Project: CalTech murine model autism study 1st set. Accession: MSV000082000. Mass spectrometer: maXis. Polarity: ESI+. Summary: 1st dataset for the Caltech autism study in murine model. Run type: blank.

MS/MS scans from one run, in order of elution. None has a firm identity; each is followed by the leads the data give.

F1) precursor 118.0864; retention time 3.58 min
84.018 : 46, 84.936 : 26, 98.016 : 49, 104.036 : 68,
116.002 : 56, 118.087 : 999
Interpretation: Tentative composition C5H12NO2+.

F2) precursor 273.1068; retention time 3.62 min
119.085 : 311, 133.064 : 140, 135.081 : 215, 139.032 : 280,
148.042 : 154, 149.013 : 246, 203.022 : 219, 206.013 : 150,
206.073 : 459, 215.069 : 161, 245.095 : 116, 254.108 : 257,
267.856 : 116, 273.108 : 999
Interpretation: Not annotated.

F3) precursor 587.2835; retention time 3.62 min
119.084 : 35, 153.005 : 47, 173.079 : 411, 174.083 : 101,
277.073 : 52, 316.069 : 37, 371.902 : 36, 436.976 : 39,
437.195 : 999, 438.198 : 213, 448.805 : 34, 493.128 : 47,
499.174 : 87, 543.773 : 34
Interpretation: Tentative composition C32H43O10+.
Assigned peaks: 437.195: C26H29O6+ | 173.079: C8H13O4+

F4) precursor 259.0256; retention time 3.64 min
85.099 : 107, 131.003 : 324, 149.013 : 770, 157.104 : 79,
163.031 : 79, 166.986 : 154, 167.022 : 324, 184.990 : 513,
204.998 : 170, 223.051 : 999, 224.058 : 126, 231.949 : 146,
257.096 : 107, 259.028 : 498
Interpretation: Likely metal adduct ion.

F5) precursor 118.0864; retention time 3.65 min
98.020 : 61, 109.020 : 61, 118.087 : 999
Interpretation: Tentative composition C5H12NO2+. A better scan would help confirm this.

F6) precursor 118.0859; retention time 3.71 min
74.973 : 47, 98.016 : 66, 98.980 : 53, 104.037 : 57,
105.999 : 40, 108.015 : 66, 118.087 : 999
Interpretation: Tentative composition C5H12NO2+.

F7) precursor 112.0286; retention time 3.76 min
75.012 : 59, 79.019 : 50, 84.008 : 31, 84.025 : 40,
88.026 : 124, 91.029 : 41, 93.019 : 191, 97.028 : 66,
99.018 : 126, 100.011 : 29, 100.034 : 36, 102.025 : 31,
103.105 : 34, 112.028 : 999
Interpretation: Not annotated.

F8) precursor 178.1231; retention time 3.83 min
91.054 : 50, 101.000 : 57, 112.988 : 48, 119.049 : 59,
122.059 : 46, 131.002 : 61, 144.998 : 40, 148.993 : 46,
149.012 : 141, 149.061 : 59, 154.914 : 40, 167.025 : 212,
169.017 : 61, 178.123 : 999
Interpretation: Tentative composition C11H16NO+. A better scan would help confirm this.

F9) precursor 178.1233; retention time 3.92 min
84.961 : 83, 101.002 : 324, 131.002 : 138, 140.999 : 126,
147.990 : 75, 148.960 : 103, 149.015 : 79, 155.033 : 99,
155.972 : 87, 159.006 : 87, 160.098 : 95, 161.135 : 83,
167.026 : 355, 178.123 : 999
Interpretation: Tentative composition C11H16NO+. A better scan would help confirm this.

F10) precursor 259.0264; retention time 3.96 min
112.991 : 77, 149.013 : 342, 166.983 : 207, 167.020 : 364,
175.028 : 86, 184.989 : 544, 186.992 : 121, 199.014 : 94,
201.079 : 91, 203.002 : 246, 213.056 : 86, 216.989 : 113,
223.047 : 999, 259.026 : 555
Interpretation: Likely metal adduct ion.

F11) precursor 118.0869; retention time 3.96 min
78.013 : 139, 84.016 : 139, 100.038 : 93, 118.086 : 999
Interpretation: Tentative composition C5H12NO2+. A better scan would help confirm this.

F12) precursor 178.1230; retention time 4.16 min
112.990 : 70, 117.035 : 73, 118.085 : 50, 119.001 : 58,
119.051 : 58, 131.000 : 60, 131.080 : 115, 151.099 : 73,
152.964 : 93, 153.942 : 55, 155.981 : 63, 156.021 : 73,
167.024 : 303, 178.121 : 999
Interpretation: Tentative composition C11H16NO+. A better scan would help confirm this.

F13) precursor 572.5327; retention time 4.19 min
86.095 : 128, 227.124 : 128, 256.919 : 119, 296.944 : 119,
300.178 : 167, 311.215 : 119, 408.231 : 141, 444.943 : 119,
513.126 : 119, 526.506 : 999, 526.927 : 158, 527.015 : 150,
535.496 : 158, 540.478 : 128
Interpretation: No confident match or formula.

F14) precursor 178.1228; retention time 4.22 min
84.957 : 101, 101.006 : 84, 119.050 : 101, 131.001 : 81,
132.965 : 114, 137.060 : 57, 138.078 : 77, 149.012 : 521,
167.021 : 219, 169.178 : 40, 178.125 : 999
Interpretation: Losses from the precursor: C3H9N to 119.050.

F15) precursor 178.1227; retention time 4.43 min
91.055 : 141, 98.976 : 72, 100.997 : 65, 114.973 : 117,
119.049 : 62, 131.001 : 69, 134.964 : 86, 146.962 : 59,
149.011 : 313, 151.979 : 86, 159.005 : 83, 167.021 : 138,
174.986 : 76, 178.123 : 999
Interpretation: Tentative composition C11H16NO+.

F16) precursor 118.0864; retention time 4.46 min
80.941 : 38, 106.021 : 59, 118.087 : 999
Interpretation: Tentative composition C5H12NO2+. A better scan would help confirm this.

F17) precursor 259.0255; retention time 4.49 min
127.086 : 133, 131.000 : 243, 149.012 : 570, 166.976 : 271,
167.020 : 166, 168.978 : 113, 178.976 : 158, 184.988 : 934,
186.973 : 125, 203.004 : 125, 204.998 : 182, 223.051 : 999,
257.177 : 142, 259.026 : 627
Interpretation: Likely metal adduct ion.

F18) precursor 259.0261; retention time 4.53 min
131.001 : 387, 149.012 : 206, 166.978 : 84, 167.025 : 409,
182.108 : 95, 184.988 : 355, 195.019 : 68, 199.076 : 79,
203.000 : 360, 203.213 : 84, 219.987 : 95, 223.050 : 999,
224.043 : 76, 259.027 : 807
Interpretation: Reads as iron adduct ion (FeC9H15O5+).

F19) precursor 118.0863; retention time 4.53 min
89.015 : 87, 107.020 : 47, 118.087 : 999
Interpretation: Composition C5H12NO2+; not identified further. A better scan would help confirm this.

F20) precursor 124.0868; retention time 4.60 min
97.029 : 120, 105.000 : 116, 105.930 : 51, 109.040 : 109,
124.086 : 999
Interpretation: Tentative composition C6H10N3+.

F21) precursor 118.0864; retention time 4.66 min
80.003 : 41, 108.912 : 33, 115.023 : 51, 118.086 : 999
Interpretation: Tentative composition C5H12NO2+.

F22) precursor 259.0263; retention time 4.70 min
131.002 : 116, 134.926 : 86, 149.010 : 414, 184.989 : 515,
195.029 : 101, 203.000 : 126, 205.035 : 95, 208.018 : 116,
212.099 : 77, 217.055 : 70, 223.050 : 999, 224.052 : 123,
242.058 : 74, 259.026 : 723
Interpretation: Likely metal adduct ion.

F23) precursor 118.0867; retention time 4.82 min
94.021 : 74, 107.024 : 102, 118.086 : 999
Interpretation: Tentative composition C5H12NO2+. A better scan would help confirm this.

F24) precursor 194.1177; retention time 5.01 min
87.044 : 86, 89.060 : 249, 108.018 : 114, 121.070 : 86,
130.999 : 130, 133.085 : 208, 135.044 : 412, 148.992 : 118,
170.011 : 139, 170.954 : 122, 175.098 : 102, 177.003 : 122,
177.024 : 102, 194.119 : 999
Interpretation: Losses from the precursor: C3H9N to 135.044.

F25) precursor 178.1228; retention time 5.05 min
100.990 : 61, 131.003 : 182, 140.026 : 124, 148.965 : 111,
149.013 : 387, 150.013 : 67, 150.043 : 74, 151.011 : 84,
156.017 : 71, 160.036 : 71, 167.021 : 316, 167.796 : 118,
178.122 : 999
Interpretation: Composition C11H16NO+; not identified further. A better scan would help confirm this.

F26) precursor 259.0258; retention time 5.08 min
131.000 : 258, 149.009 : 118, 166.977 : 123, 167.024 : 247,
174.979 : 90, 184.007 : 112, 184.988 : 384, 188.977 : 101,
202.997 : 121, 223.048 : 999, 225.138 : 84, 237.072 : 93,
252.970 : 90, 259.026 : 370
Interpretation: Reads as iron adduct ion (FeC9H15O5+). A better scan would help confirm this.

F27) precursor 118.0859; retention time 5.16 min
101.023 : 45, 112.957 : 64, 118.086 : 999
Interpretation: Tentative composition C5H12NO2+. A better scan would help confirm this.

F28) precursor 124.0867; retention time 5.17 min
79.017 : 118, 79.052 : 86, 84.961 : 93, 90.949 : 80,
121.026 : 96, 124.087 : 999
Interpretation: Likely formula C6H9N3 ([M+H]+, ion C6H10N3+).

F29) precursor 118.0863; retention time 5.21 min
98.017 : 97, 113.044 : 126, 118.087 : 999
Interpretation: Tentative composition C5H12NO2+. A better scan would help confirm this.
